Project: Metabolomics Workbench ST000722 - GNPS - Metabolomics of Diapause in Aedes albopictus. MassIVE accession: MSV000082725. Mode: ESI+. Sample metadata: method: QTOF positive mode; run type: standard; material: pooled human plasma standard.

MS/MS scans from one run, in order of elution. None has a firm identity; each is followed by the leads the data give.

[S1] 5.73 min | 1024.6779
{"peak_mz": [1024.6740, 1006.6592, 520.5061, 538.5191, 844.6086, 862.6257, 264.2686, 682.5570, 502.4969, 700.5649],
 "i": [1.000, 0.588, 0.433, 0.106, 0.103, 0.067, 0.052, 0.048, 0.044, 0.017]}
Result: Best ion formula, uncertain: C52H98NO18+. This spectrum alone may not be enough to confirm it.

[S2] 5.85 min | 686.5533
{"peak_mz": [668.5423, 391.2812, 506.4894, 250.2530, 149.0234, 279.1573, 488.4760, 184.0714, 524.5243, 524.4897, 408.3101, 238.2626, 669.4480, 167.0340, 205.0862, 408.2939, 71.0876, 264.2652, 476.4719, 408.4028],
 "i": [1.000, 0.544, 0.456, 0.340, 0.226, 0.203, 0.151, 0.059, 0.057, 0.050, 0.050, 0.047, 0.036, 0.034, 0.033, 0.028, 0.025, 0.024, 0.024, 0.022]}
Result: Tentatively the lipid HexCer 33:1;O2 (C39H75NO8, [M+H]+). Estimated probability 0.54.
Fragment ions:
- 668.5423 = C39H74NO7+ (H2O lost)
- 506.4894 = C33H64NO2+
- 279.1573 = C16H23O4+
- 250.2530 = C17H32N+
- 149.0234 = C8H5O3+

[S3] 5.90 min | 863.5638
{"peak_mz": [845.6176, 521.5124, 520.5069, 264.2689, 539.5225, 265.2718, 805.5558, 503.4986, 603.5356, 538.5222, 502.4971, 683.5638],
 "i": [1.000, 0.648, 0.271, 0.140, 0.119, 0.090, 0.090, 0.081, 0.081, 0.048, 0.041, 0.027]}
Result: Ion formula C45H84O13P+; adduct and structure open. Another ion of the same compound would help confirm this.

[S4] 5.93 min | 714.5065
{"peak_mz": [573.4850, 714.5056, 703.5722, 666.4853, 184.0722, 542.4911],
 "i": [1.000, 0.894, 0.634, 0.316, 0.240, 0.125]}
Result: Best ion formula, uncertain: C39H73NO8P+. Estimated probability 0.80.
Fragment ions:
- 714.5056 = C39H73NO8P+ precursor
- 666.4853 = C38H69NO6P+ (CH4O2 lost)
- 573.4850 = C37H65O4+
- 542.4911 = C36H64NO2+
- 184.0722 = C5H15NO4P+

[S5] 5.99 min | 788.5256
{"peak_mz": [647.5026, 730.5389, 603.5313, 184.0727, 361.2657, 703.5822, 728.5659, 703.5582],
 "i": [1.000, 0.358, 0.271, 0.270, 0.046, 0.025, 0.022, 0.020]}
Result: Best ion formula, uncertain: C45H75NO8P+. This scan alone may not settle the call. Estimated probability 0.72.
Fragment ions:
- 647.5026 = C43H67O4+
- 603.5313 = C39H71O4+
- 184.0727 = C5H15NO4P+

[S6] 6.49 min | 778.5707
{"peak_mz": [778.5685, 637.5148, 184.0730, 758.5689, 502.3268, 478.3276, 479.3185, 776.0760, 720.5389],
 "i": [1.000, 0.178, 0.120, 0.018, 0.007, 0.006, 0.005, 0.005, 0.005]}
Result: Best ion formula, uncertain: C45H81NO7P+. Estimated probability 0.55.
Fragment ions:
- 778.5685 = C45H81NO7P+ precursor
- 502.3268 = C26H49NO6P+
- 184.0730 = C5H15NO4P+

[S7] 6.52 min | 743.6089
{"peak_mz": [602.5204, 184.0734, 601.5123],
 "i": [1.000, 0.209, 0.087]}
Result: Probably SM 37:2;O2, C42H83N2O6P, as [M+H]+. This scan alone may not settle the call. Estimated probability 0.86.
Fragment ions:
- 184.0734 = C5H15NO4P+

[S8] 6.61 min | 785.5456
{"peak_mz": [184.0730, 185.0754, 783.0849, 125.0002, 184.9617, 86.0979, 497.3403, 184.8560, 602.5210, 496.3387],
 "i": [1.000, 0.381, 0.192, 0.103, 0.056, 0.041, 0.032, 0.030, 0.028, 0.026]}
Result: Best ion formula, uncertain: C42H78N2O9P+. Estimated probability 0.77.
Fragment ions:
- 184.0730 = C5H15NO4P+
- 125.0002 = C2H6O4P+

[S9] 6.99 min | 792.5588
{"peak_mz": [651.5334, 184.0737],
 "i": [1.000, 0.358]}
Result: Ion formula C45H79NO8P+; adduct and structure open. Likely class: Glycerophospholipids. This scan alone may not settle the call. Estimated probability 0.95.
Fragment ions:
- 651.5334 = C43H71O4+
- 184.0737 = C5H15NO4P+

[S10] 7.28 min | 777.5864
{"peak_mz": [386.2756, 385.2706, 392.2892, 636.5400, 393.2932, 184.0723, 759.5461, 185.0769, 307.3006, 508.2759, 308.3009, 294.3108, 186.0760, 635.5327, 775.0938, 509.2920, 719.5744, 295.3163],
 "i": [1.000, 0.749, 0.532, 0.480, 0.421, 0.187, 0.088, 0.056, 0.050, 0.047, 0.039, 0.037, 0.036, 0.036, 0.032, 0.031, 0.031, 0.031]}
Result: Best ion formula, uncertain: C44H82NaO9+. Another ion of the same compound would help confirm this.

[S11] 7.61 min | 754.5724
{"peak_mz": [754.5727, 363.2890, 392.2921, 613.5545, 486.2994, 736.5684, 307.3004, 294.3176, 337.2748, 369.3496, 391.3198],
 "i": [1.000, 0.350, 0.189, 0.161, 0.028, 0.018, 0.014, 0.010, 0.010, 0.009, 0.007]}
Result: Tentatively the lipid PE O-38:4 (C43H80NO7P, [M+H]+). Estimated probability 0.60.
Fragment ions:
- 754.5727 = C43H81NO7P+ precursor
- 736.5684 = C43H79NO6P+ (H2O lost)
- 613.5545 = C41H73O3+
- 486.2994 = C25H45NO6P+
- 363.2890 = C23H39O3+
- 307.3004 = C21H39O+

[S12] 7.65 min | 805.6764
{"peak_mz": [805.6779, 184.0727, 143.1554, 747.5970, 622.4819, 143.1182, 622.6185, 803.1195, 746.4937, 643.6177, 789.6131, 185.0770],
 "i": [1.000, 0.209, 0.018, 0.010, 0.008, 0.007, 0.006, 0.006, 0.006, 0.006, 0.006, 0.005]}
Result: Probably SM 40:0;O3, C45H93N2O7P, as [M+H]+. This scan alone may not settle the call. Estimated probability 0.72.
Fragment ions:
- 805.6779 = C45H94N2O7P+ precursor
- 747.5970 = C41H84N2O7P+ (C4H10 lost)
- 184.0727 = C5H15NO4P+
- 143.1554 = C8H19N2+

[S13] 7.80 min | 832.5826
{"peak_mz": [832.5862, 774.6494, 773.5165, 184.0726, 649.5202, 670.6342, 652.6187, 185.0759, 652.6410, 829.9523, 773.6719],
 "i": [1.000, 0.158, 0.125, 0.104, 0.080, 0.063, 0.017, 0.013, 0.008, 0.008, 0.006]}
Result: Ion formula C46H84NNaO8P+; adduct and structure open.

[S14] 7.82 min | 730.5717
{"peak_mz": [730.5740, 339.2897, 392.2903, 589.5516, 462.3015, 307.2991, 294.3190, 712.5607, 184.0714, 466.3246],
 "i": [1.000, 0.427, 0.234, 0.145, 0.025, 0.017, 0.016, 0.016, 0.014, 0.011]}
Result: Tentatively the lipid PE O-36:2 (C41H80NO7P, [M+H]+). Estimated probability 0.55.
Fragment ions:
- 730.5740 = C41H81NO7P+ precursor
- 589.5516 = C39H73O3+
- 392.2903 = C20H43NO4P+
- 339.2897 = C21H39O3+
- 307.2991 = C21H39O+

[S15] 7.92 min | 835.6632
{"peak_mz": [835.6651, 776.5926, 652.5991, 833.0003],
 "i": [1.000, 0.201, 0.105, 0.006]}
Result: Probably SM 42:2;O2, C47H93N2O6P, as [M+Na]+. Estimated probability 0.82.
Fragment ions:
- 835.6651 = C47H93N2NaO6P+ precursor
- 776.5926 = C44H84NNaO6P+ (C3H9N lost)

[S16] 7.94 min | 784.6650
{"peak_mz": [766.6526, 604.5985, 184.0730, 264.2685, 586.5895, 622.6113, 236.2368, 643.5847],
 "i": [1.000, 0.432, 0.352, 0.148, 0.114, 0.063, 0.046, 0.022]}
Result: Losses from the precursor: H2O to 766.6526, C6H12O6 to 604.5985.

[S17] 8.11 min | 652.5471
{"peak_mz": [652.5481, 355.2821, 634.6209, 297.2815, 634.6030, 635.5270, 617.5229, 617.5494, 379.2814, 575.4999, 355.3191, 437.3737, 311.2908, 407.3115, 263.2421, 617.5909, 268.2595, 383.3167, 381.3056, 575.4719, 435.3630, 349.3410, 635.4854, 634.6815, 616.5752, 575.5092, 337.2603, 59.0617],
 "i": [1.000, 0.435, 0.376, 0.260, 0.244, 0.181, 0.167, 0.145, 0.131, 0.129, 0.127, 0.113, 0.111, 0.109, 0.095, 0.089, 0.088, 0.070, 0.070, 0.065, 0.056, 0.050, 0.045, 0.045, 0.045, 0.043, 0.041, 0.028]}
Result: Best ion formula, uncertain: C39H74NO6+.

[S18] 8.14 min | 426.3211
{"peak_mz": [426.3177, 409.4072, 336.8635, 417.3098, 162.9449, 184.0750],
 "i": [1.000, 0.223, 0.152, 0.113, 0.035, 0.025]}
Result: Best ion formula, uncertain: C24H44NO5+.

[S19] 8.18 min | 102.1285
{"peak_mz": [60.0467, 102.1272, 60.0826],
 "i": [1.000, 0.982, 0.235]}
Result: Best ion formula, uncertain: C6H16N+.
